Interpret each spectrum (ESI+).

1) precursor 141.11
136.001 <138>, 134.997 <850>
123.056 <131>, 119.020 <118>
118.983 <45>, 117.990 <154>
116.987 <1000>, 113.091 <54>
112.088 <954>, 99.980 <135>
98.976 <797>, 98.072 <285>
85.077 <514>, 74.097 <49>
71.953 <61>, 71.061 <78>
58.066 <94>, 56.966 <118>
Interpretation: Not annotated. Retention 572 s.

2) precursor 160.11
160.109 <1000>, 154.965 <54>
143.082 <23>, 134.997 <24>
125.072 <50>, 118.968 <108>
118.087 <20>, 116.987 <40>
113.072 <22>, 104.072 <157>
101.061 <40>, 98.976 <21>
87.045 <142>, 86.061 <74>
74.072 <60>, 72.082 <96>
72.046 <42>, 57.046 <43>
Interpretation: Low-mass fragments fit 143.082 C6H11N2O2+, 118.087 C5H12NO2+, 113.072 C5H9N2O+, 104.072 C4H10NO2+, 101.061 C5H9O2+, 87.045 C4H7O2+, 86.061 C4H8NO+, 74.072 C2H8N3+, 72.082 C4H10N+. Retention 572 s.

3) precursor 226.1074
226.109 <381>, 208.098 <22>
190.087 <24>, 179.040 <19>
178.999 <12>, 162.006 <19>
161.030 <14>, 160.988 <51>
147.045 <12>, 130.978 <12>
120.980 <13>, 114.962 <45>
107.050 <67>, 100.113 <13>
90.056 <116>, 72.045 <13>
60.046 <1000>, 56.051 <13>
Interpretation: Low-mass fragments fit 107.050 C7H7O+, 90.056 C3H8NO2+. Retention 572 s.

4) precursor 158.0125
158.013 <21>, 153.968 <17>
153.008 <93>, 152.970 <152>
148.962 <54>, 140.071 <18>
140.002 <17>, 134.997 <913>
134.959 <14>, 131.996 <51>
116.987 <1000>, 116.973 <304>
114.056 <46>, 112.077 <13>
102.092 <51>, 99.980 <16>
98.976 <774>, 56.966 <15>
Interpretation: Likely inorganic or metal-containing ion. (p = 0.80). Retention 574 s.

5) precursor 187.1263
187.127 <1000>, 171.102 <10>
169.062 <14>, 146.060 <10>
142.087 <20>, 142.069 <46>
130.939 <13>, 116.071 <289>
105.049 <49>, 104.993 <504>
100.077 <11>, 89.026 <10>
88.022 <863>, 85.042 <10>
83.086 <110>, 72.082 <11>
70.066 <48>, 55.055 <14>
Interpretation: Low-mass fragments fit 83.086 C6H11+, 70.066 C4H8N+. Retention 575 s.

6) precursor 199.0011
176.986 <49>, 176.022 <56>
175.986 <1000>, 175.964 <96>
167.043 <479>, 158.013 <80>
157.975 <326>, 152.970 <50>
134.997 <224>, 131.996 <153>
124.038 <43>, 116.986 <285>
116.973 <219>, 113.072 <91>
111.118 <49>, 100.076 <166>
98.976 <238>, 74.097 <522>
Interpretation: Likely metal adduct ion. (p = 0.70). Retention 576 s.

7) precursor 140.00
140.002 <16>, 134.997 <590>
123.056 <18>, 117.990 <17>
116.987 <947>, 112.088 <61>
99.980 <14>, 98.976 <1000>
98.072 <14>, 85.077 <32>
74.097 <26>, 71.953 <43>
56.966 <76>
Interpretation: Likely inorganic or metal-containing ion. (p = 0.80). Retention 577 s.

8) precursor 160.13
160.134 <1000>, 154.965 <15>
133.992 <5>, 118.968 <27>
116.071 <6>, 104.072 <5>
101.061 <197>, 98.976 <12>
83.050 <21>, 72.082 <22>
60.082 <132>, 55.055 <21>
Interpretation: No confident match or formula. Retention 579 s.

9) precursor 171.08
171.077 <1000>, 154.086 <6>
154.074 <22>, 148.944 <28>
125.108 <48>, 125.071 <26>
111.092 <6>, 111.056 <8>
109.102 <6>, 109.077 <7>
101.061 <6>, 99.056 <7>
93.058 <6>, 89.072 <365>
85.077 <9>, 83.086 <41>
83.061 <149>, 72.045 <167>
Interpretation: Low-mass fragments fit 83.086 C6H11+. Retention 583 s.

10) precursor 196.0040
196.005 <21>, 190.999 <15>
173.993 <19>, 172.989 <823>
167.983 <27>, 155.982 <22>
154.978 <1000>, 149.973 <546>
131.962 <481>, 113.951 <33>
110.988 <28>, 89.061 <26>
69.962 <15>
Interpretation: Likely inorganic or metal-containing ion. (p = 0.80). Retention 584 s.

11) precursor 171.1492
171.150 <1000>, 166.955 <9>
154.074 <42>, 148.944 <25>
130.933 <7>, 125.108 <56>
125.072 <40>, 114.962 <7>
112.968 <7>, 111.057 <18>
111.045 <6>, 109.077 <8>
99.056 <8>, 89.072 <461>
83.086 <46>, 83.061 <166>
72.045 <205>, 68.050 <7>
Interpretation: Low-mass fragments fit 125.108 C7H13N2+, 89.072 C3H9N2O+, 83.086 C6H11+, 83.061 C4H7N2+, 72.045 C3H6NO+. Retention 584 s.

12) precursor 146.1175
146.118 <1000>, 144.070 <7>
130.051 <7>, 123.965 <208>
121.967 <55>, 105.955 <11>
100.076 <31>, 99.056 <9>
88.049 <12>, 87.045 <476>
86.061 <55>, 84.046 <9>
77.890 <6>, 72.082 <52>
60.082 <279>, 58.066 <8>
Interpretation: Low-mass fragments fit 100.076 C5H10NO+, 87.045 C4H7O2+, 86.061 C4H8NO+, 72.082 C4H10N+, 60.082 C3H10N+. Retention 585 s.

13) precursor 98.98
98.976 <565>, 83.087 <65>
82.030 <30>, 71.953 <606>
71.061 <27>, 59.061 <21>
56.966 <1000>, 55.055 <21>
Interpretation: Likely inorganic or metal-containing ion. (p = 0.80). Retention 585 s.

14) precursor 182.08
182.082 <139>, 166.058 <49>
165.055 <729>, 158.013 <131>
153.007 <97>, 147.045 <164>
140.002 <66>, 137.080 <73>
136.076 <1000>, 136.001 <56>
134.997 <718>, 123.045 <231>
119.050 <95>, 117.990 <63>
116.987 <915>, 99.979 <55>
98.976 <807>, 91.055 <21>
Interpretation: Low-mass fragments fit 123.045 C7H7O2+. Retention 589 s.

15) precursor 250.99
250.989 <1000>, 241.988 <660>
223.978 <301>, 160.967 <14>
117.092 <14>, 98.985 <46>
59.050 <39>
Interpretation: Likely inorganic or metal-containing ion. (p = 0.80). Retention 590 s.

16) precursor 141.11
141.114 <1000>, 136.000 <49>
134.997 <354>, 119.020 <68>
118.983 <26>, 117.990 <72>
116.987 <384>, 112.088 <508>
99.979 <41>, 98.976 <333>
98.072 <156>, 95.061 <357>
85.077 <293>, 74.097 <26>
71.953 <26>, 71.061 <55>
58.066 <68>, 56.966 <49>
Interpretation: Low-mass fragments fit 74.097 C4H12N+. Retention 592 s.

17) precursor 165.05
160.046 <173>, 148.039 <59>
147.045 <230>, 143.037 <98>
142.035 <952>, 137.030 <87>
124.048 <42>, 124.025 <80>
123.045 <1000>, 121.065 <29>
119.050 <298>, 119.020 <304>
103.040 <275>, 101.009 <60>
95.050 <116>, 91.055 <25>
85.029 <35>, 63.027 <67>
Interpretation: Likely magnesium adduct ion: MgC6H9N2O2+. (p = 0.69). Retention 593 s.

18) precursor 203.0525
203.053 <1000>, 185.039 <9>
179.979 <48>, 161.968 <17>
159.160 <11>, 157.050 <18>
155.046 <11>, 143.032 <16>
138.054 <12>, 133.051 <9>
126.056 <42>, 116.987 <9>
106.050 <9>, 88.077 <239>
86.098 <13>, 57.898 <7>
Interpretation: Unassigned. Retention 596 s.

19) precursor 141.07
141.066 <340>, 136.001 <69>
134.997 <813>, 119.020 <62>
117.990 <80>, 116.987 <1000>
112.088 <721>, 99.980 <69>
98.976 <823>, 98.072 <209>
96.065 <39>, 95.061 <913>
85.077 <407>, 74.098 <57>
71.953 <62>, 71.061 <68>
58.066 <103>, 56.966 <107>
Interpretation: No confident match or formula. Retention 596 s.

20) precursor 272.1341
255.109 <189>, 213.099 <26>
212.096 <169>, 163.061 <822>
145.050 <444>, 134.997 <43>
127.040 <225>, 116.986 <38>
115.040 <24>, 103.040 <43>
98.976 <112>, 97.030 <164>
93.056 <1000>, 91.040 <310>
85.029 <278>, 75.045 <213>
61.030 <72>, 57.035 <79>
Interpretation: Low-mass fragments fit 127.040 C6H7O3+, 97.030 C5H5O2+, 93.056 C3H9O3+, 91.040 C3H7O3+, 85.029 C4H5O2+, 75.045 C3H7O2+, 61.030 C2H5O2+, 57.035 C3H5O+. Retention 597 s.

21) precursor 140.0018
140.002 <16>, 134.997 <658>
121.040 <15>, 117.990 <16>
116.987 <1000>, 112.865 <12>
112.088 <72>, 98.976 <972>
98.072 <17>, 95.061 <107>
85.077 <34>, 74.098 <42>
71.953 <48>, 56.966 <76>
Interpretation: Likely inorganic or metal-containing ion. (p = 0.80). Retention 597 s.

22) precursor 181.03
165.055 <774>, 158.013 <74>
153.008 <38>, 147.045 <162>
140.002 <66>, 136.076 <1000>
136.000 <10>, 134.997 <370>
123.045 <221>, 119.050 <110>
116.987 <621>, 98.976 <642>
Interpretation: Likely calcium adduct ion: CaC9H10Na+. This scan alone may not settle the call. (p = 0.93). Retention 599 s.

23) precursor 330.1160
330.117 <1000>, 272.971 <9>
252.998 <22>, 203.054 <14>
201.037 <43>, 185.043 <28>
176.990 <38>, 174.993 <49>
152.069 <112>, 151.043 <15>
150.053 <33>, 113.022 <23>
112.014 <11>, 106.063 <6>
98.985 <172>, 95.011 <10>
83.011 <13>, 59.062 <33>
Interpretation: No annotation. Retention 601 s.

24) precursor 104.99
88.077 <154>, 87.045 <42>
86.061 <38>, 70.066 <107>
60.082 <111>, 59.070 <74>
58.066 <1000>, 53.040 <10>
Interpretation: No annotation. Retention 601 s.

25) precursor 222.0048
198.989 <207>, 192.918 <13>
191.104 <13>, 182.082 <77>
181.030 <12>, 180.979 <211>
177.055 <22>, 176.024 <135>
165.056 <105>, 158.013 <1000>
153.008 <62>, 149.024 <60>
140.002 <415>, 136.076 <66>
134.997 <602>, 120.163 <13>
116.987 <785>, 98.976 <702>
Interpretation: Likely calcium adduct ion: CaC6H9NO4Na+. (p = 0.94). Retention 601 s.

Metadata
Source: Avena barbata
Mass spectrometer: Q Exactive
Preparation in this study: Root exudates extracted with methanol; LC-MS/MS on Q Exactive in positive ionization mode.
Time: 6 weeks
Method: positive mode, MS/MS, Q Exactive
Material: root exudate
Extract: methanol
Setting: hydroponic culture
Title: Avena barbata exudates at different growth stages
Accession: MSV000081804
